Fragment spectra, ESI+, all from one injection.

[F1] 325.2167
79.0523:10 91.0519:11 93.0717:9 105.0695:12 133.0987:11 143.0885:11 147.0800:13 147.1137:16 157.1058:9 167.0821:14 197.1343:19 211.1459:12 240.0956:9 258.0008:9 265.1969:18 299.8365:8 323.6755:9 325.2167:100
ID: The ion is C22H29O2+. This scan alone may not settle the call. tR 8.2 min.

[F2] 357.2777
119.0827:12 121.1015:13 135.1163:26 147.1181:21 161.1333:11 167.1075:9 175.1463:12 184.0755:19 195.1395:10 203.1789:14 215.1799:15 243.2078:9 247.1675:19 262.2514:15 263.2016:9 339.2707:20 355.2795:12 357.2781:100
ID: Fragments with one fitting formula: 135.1163 C10H15+. tR 9.1 min.

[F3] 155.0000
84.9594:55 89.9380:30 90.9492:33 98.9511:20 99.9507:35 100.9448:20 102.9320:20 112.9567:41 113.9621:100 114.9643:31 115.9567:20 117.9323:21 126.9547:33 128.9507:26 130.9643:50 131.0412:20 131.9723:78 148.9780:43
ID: Reads as inorganic or metal-containing ion. tR 15.0 min.

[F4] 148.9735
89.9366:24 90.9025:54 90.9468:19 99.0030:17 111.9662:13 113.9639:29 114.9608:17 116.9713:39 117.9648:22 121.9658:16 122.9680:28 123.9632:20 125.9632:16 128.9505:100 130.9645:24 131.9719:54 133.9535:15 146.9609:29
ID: Reads as inorganic or metal-containing ion. tR 15.0 min.

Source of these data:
Species: Homo sapiens
Instrument: maXis 4G
Study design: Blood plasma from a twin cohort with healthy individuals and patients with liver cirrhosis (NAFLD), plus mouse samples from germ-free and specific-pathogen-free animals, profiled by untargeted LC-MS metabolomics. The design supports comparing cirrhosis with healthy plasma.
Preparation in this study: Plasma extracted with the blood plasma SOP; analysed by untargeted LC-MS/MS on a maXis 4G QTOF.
Material: blood plasma
Clinical group: healthy
Dataset: Nobel twin study blood plasma
Accession: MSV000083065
